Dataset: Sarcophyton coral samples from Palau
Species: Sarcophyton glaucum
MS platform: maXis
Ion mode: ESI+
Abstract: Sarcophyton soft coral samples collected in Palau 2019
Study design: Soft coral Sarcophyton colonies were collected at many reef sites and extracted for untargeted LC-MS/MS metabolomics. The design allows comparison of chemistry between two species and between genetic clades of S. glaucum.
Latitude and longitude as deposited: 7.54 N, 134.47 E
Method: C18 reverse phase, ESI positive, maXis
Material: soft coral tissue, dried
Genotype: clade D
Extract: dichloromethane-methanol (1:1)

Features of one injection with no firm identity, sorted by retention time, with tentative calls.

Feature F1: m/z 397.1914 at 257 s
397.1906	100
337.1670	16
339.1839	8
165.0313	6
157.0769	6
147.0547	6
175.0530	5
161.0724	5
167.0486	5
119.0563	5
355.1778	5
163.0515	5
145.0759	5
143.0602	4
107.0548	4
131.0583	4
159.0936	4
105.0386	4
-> By mass alone: 143.0602 C9H7N2+.

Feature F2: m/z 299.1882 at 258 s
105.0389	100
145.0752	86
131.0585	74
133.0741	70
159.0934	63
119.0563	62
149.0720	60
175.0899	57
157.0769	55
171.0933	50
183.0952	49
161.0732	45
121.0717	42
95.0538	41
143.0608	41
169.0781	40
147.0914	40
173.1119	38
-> By mass alone: 143.0608 C9H7N2+.

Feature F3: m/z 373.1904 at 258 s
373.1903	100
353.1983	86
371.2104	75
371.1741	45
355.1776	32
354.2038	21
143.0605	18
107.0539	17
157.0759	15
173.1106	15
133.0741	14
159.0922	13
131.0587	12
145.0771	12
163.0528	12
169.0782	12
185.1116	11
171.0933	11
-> By mass alone: 143.0605 C9H7N2+.

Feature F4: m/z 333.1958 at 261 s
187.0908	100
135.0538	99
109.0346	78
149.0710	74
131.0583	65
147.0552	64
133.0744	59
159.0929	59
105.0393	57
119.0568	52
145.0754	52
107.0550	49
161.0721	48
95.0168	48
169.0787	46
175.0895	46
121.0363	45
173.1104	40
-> Not annotated.

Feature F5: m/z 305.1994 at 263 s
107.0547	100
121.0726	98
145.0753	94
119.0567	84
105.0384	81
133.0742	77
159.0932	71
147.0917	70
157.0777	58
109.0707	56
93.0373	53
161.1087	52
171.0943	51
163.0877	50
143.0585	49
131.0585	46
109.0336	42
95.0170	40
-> No annotation.

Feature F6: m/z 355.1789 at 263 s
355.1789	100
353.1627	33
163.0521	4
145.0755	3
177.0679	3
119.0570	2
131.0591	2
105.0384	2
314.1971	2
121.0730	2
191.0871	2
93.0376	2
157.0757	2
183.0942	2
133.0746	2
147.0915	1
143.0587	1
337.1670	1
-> Ranked ion formulas (unconfirmed): C18H28ClN2O3+ (55% of fragment height).

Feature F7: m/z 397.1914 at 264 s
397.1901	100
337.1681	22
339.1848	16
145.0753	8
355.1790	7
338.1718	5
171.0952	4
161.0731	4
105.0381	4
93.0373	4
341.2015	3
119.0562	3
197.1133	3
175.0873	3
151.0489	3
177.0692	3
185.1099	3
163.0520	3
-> Losses from the precursor: C2H2O to 355.1790.

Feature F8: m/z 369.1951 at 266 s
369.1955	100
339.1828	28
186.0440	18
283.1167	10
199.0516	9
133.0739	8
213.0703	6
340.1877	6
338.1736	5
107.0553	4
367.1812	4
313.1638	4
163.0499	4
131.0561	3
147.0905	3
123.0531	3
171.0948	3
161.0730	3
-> Losses from the precursor: CH2O to 339.1828.

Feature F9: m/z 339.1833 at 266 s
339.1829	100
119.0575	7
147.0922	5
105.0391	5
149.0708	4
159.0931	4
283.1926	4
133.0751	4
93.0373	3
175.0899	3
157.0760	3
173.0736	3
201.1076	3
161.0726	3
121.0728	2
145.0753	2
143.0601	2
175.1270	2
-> Best ion formula, uncertain: C19H23N4O2+. This scan alone may not settle the call.

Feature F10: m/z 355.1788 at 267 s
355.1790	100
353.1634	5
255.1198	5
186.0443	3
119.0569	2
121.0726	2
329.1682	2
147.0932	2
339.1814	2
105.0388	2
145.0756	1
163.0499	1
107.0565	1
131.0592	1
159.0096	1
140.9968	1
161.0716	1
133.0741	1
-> Not annotated.

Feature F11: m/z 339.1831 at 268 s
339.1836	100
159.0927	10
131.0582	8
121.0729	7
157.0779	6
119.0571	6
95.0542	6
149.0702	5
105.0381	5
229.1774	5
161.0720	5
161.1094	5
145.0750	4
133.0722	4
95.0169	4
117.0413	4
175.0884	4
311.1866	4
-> Best ion formula, uncertain: C19H23N4O2+. This scan alone may not settle the call.

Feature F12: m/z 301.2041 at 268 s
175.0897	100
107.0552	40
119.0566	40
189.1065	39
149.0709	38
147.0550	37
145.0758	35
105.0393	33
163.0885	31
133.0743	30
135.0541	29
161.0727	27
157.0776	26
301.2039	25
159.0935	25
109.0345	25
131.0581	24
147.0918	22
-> Unassigned.

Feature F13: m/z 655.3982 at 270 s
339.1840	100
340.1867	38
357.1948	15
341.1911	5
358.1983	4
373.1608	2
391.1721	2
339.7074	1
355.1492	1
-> The ion is C40H56NaO6+. Much of the strong signal is not assigned to this ion.

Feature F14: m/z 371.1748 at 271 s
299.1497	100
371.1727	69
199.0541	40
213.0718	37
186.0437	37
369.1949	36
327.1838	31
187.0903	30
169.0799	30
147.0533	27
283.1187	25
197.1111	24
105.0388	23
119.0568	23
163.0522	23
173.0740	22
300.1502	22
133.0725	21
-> Losses from the precursor: CO2 to 327.1838.

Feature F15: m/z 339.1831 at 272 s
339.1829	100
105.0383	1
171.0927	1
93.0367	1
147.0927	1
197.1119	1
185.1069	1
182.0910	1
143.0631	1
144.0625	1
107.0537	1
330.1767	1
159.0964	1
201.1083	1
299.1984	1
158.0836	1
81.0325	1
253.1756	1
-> Best ion formula, uncertain: C19H23N4O2+. This scan alone may not settle the call.
